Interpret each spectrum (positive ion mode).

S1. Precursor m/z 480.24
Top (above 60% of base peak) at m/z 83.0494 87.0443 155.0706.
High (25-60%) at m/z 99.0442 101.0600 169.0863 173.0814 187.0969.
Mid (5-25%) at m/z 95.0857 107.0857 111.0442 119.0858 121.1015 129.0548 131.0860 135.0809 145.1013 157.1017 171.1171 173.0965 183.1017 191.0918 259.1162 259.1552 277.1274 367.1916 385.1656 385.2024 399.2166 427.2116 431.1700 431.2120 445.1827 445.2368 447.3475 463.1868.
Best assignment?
Low-mass fragments fit 173.0814 C8H13O4+, 171.1171 C13H15+, 169.0863 C9H13O3+, 157.1017 C12H13+, 155.0706 C8H11O3+, 145.1013 C11H13+, 135.0809 C9H11O+, 131.0860 C10H11+, 129.0548 C6H9O3+, 121.1015 C9H13+, 119.0858 C9H11+, 111.0442 C6H7O2+, 107.0857 C8H11+, 101.0600 C5H9O2+, 99.0442 C5H7O2+, 95.0857 C7H11+, 87.0443 C4H7O2+, 83.0494 C5H7O+. RT = 7.9 min

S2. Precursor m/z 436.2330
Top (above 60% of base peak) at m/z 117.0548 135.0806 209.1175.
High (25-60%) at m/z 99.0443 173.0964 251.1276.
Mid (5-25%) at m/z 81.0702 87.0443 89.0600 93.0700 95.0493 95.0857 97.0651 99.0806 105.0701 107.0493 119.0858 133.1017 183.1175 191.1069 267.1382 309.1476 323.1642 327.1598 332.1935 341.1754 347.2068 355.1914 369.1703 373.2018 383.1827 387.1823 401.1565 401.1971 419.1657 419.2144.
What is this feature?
Low-mass fragments fit 135.0806 C9H11O+, 133.1017 C10H13+, 119.0858 C9H11+, 117.0548 C5H9O3+, 107.0493 C7H7O+, 105.0701 C8H9+, 99.0806 C6H11O+, 99.0443 C5H7O2+, 97.0651 C6H9O+, 95.0857 C7H11+, 95.0493 C6H7O+, 93.0700 C7H9+, 89.0600 C4H9O2+, 87.0443 C4H7O2+, 81.0702 C6H9+. RT = 7.9 min

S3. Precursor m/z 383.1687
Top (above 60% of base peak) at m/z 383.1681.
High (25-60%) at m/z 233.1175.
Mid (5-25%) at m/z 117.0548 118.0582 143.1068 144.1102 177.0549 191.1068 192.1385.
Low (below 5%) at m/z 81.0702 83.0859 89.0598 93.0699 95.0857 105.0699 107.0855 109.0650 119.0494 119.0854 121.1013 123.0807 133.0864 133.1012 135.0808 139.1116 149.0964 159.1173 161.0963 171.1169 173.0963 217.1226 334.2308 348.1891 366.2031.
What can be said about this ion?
Low-mass fragments fit 143.1068 C8H15O2+, 117.0548 C5H9O3+, 89.0598 C4H9O2+. RT = 8.0 min

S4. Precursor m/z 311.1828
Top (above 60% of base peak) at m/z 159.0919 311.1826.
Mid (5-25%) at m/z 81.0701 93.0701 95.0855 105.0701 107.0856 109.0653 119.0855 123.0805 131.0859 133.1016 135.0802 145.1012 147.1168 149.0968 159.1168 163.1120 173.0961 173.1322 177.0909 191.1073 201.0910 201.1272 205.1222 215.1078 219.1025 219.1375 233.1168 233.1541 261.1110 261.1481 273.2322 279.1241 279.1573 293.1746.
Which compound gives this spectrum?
Low-mass fragments fit 173.1322 C13H17+, 159.1168 C12H15+, 159.0919 C10H11N2+, 147.1168 C11H15+, 145.1012 C11H13+, 133.1016 C10H13+, 131.0859 C10H11+, 119.0855 C9H11+, 109.0653 C7H9O+, 107.0856 C8H11+, 105.0701 C8H9+, 95.0855 C7H11+, 93.0701 C7H9+, 81.0701 C6H9+. RT = 8.1 min

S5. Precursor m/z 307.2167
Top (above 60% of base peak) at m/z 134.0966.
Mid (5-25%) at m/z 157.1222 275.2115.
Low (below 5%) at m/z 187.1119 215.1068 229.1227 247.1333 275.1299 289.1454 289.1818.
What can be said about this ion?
Low-mass fragments fit 134.0966 C9H12N+. RT = 8.2 min

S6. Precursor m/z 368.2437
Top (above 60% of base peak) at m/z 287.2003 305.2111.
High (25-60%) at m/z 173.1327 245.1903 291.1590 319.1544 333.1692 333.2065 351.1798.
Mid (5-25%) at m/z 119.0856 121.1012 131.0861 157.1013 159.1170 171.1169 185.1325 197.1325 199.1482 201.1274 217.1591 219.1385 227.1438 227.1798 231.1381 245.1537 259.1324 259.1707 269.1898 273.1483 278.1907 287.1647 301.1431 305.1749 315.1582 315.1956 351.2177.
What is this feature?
Low-mass fragments fit 173.1327 C13H17+, 159.1170 C12H15+, 157.1013 C12H13+, 131.0861 C10H11+, 121.1012 C9H13+, 119.0856 C9H11+. RT = 8.6 min

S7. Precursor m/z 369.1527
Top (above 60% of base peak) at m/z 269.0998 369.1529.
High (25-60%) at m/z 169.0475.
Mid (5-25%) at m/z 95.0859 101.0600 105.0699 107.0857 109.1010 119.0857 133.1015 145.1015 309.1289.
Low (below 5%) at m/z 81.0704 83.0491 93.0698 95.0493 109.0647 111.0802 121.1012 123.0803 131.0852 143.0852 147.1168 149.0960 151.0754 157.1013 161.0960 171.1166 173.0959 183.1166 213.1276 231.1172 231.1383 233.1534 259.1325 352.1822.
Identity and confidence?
Low-mass fragments fit 145.1015 C11H13+, 133.1015 C10H13+, 119.0857 C9H11+, 109.1010 C8H13+, 107.0857 C8H11+, 105.0699 C8H9+, 101.0600 C5H9O2+, 95.0859 C7H11+. RT = 8.7 min

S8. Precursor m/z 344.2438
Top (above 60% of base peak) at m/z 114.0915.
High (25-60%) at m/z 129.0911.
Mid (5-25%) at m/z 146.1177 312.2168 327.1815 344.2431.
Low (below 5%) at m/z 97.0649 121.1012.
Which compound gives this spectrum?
Low-mass fragments fit 146.1177 C7H16NO2+, 129.0911 C7H13O2+, 114.0915 C6H12NO+. RT = 9.0 min

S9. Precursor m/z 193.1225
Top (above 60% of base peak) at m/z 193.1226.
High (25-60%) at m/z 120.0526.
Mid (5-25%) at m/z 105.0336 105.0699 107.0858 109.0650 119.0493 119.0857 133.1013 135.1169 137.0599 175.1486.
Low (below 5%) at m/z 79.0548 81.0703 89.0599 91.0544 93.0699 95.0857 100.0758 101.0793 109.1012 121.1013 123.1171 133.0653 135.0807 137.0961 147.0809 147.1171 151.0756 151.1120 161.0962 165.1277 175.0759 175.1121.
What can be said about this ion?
Low-mass fragments fit 151.0756 C9H11O2+, 147.1171 C11H15+, 137.0599 C8H9O2+, 135.1169 C10H15+, 133.1013 C10H13+, 123.1171 C9H15+, 119.0857 C9H11+, 109.1012 C8H13+, 109.0650 C7H9O+, 107.0858 C8H11+, 105.0699 C8H9+, 95.0857 C7H11+, 93.0699 C7H9+, 91.0544 C7H7+, 81.0703 C6H9+. RT = 9.2 min

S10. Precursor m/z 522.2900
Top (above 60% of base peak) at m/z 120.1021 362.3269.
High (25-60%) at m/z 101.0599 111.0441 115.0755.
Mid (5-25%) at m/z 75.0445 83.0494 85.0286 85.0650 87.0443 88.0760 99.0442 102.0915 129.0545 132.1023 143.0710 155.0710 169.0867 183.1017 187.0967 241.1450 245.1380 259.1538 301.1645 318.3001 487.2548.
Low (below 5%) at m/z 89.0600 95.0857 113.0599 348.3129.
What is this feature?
Low-mass fragments fit 169.0867 C9H13O3+, 155.0710 C8H11O3+, 143.0710 C7H11O3+, 132.1023 C6H14NO2+, 129.0545 C6H9O3+, 120.1021 C5H14NO2+, 115.0755 C6H11O2+, 111.0441 C6H7O2+, 102.0915 C5H12NO+, 101.0599 C5H9O2+, 99.0442 C5H7O2+, 88.0760 C4H10NO+, 87.0443 C4H7O2+, 85.0650 C5H9O+, 85.0286 C4H5O2+, 83.0494 C5H7O+, 75.0445 C3H7O2+. RT = 9.3 min

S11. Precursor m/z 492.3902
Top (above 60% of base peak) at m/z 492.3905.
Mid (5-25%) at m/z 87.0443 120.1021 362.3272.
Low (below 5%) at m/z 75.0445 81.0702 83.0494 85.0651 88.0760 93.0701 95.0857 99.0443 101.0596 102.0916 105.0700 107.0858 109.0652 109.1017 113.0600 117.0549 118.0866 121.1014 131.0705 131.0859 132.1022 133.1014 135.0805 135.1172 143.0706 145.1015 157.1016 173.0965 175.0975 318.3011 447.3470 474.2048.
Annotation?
Low-mass fragments fit 157.1016 C12H13+, 145.1015 C11H13+, 143.0706 C7H11O3+, 135.1172 C10H15+, 135.0805 C9H11O+, 133.1014 C10H13+, 132.1022 C6H14NO2+, 131.0859 C10H11+, 131.0705 C6H11O3+, 121.1014 C9H13+, 120.1021 C5H14NO2+, 118.0866 C5H12NO2+, 117.0549 C5H9O3+, 113.0600 C6H9O2+, 109.1017 C8H13+, 109.0652 C7H9O+, 107.0858 C8H11+, 105.0700 C8H9+, 102.0916 C5H12NO+, 101.0596 C5H9O2+, 99.0443 C5H7O2+, 95.0857 C7H11+, 93.0701 C7H9+, 88.0760 C4H10NO+, 87.0443 C4H7O2+, 85.0651 C5H9O+, 83.0494 C5H7O+, 81.0702 C6H9+, 75.0445 C3H7O2+. RT = 9.7 min

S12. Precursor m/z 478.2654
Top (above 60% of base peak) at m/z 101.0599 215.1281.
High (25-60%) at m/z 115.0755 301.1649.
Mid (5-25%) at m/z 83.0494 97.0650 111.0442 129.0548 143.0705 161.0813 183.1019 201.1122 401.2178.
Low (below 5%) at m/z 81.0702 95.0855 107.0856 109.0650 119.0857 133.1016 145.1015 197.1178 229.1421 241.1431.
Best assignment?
Low-mass fragments fit 161.0813 C7H13O4+, 143.0705 C7H11O3+, 129.0548 C6H9O3+, 115.0755 C6H11O2+, 111.0442 C6H7O2+, 101.0599 C5H9O2+, 97.0650 C6H9O+, 83.0494 C5H7O+. RT = 9.8 min

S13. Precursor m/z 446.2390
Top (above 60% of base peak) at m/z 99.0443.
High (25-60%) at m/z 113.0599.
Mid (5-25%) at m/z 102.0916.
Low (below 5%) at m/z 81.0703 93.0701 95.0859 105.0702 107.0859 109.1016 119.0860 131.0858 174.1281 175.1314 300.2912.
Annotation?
Low-mass fragments fit 113.0599 C6H9O2+, 102.0916 C5H12NO+, 99.0443 C5H7O2+. RT = 9.9 min

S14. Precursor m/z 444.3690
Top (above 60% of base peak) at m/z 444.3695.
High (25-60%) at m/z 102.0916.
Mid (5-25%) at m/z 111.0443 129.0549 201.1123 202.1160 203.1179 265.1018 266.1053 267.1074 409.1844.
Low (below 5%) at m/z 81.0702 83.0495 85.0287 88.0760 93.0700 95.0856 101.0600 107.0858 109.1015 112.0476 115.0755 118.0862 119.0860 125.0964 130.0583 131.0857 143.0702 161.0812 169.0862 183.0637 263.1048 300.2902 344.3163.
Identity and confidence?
Low-mass fragments fit 143.0702 C7H11O3+, 129.0549 C6H9O3+, 115.0755 C6H11O2+, 111.0443 C6H7O2+, 102.0916 C5H12NO+, 101.0600 C5H9O2+, 88.0760 C4H10NO+, 85.0287 C4H5O2+, 83.0495 C5H7O+. RT = 10.0 min

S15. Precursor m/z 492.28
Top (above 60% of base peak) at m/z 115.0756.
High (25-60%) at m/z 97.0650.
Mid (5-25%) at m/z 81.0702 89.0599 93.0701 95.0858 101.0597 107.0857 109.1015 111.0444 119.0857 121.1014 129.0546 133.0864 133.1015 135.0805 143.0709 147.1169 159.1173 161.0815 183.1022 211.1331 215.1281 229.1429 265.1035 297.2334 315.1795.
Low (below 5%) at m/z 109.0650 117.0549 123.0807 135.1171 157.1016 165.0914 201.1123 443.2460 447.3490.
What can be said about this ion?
Low-mass fragments fit 161.0815 C7H13O4+, 159.1173 C12H15+, 147.1169 C11H15+, 143.0709 C7H11O3+, 135.0805 C9H11O+, 133.1015 C10H13+, 133.0864 C6H13O3+, 129.0546 C6H9O3+, 121.1014 C9H13+, 119.0857 C9H11+, 115.0756 C6H11O2+, 111.0444 C6H7O2+, 109.1015 C8H13+, 107.0857 C8H11+, 101.0597 C5H9O2+, 97.0650 C6H9O+, 95.0858 C7H11+, 93.0701 C7H9+, 89.0599 C4H9O2+, 81.0702 C6H9+. RT = 10.0 min

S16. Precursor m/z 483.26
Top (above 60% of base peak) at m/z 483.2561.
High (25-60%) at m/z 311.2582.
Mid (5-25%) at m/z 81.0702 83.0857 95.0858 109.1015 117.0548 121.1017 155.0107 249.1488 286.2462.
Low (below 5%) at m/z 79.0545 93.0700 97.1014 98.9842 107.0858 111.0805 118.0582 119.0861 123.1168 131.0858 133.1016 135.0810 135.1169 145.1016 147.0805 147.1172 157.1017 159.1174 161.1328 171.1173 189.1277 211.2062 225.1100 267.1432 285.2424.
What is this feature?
Low-mass fragments fit 171.1173 C13H15+, 161.1328 C12H17+, 159.1174 C12H15+, 157.1017 C12H13+, 147.1172 C11H15+, 145.1016 C11H13+, 135.1169 C10H15+, 135.0810 C9H11O+, 133.1016 C10H13+, 131.0858 C10H11+, 123.1168 C9H15+, 121.1017 C9H13+, 119.0861 C9H11+, 117.0548 C5H9O3+, 111.0805 C7H11O+, 109.1015 C8H13+, 107.0858 C8H11+, 97.1014 C7H13+, 95.0858 C7H11+, 93.0700 C7H9+, 83.0857 C6H11+, 81.0702 C6H9+, 79.0545 C6H7+. RT = 10.1 min

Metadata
Source given for the study: environmental samples
MS platform: Q Exactive
Extract: solid-phase extraction (PPL)
Setting: coral reef, Moorea
Material: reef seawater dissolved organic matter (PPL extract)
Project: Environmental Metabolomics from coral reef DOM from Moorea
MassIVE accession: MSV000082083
